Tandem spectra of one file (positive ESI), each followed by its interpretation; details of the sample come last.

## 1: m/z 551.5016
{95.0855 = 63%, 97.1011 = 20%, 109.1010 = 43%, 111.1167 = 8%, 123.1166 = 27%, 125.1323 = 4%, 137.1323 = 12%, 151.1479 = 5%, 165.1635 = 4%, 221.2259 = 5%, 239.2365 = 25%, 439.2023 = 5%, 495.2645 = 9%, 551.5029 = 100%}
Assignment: The ion is C35H67O4+. tR 53.5 min.
Peak formulas, by exact mass: 95.0855 C7H11+ | 97.1011 C7H13+ | 109.1010 C8H13+ | 111.1167 C8H15+ | 123.1166 C9H15+ | 125.1323 C9H17+ | 137.1323 C10H17+ | 151.1479 C11H19+ | 165.1635 C12H21+ | 221.2259 C16H29+ | 239.2365 C16H31O+ | 551.5029 C35H67O4+ precursor

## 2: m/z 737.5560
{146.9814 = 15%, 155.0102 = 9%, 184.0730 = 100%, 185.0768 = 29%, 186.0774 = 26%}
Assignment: Likely the lipid SM 37:5;O2 (C42H77N2O6P, [M+H]+). tR 54.5 min.
Peak formulas, by exact mass: 155.0102 C3H8O5P+ | 184.0730 C5H15NO4P+

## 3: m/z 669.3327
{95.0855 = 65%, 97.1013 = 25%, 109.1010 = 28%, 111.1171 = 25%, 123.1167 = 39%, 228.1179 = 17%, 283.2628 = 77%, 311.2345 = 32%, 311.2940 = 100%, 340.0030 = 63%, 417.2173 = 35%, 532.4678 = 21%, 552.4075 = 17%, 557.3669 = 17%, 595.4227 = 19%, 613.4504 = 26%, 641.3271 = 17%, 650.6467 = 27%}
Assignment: Fragments with one fitting formula: 123.1167 C9H15+, 111.1171 C8H15+, 109.1010 C8H13+, 97.1013 C7H13+, 95.0855 C7H11+. tR 52.7 min.

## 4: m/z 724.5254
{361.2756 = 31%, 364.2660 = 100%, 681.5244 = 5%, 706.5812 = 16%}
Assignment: Ion formula probably C41H75NO7P+. A better scan would help confirm this. tR 52.7 min.

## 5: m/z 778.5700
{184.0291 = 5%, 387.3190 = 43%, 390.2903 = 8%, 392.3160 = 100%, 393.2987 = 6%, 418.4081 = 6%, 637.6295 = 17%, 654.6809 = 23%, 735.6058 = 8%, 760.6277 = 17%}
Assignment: The ion is C45H81NO7P+. Class: Glycerophospholipids. A better scan would help confirm this. tR 54.5 min.
Peak formulas, by exact mass: 392.3160 C24H42NO3+ | 393.2987 C24H41O4+

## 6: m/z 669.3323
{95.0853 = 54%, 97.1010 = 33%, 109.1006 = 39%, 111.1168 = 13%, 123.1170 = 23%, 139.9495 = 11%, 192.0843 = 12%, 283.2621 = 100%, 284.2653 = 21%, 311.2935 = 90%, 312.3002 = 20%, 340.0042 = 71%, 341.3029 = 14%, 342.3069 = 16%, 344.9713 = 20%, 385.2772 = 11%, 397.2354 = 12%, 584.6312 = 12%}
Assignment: Fragments with one fitting formula: 123.1170 C9H15+, 111.1168 C8H15+, 109.1006 C8H13+, 97.1010 C7H13+, 95.0853 C7H11+. tR 53.8 min.

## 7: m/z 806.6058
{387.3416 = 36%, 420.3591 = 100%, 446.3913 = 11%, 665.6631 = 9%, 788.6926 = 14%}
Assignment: Ion formula probably C47H85NO7P+. A better scan would help confirm this. tR 53.9 min.
Peak formulas, by exact mass: 420.3591 C23H51NO3P+

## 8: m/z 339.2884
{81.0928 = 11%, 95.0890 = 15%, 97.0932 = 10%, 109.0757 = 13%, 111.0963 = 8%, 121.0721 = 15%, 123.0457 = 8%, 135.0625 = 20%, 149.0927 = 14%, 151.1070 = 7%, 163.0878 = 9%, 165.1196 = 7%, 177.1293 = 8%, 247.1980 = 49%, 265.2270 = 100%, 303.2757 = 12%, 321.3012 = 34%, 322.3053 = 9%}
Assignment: The ion is C21H39O3+. A better scan would help confirm this. Some main peaks are unassigned, so the spectrum may be mixed. tR 53.2 min.

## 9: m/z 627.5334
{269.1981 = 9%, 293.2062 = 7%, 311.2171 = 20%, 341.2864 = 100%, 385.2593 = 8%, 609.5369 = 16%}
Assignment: Ion formula probably C41H71O4+. A better scan would help confirm this. tR 52.8 min.

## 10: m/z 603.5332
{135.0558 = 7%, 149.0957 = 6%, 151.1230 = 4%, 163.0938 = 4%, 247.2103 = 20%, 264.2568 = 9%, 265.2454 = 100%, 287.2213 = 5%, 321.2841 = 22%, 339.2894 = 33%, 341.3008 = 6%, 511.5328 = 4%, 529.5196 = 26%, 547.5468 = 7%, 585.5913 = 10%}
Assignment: Ion formula probably C39H71O4+. Some main peaks are unassigned, so the spectrum may be mixed. tR 53.5 min.

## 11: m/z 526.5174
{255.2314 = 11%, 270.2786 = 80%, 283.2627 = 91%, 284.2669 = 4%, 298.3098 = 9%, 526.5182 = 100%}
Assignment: The ion is C33H68NO3+. A better scan would help confirm this. tR 53.7 min.
Peak formulas, by exact mass: 255.2314 C16H31O2+ | 270.2786 C17H36NO+ | 283.2627 C18H35O2+ | 298.3098 C19H40NO+ | 526.5182 C33H68NO3+ precursor

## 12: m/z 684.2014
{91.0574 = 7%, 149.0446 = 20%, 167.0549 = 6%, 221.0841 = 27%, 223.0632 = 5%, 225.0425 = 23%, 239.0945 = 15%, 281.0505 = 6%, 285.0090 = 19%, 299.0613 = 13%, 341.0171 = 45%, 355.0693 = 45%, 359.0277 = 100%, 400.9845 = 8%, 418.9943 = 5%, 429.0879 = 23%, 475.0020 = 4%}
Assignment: Likely siloxane background ion. tR 52.5 min.

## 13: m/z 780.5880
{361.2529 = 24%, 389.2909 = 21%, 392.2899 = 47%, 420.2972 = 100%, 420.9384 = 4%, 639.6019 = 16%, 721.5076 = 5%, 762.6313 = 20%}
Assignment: The ion is C45H83NO7P+. tR 54.5 min.

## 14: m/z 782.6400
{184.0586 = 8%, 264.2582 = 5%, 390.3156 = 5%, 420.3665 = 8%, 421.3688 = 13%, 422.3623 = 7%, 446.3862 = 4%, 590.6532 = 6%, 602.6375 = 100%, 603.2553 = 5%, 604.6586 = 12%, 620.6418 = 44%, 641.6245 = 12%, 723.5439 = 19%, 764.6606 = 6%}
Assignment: Ion formula probably C46H89NO6P+. This ion alone may not settle the call. tR 53.9 min.
Peak formulas, by exact mass: 390.3156 C28H40N+ | 421.3688 C27H49O3+ | 422.3623 C26H48NO3+ | 641.6245 C44H81O2+

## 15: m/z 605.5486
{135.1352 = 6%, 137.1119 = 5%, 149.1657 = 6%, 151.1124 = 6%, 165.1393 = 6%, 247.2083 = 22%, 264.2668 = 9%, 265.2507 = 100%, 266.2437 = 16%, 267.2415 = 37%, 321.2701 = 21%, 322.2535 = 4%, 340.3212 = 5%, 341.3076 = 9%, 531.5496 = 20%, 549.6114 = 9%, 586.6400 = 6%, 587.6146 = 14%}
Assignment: Ion formula probably C39H73O4+. tR 53.3 min.

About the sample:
Source: Homo sapiens
Acquired on: LTQ Orbitrap Velos
Preparation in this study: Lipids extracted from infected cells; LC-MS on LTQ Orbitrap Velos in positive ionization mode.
Treatment: icSARS-CoV delta ORF6 mutant infection
Material: cells
Strain: 2B4
Time: 48 h post-infection
Dose: MOI 5
Method: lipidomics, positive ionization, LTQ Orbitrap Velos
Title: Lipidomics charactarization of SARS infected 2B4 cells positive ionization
Tags: proteomics
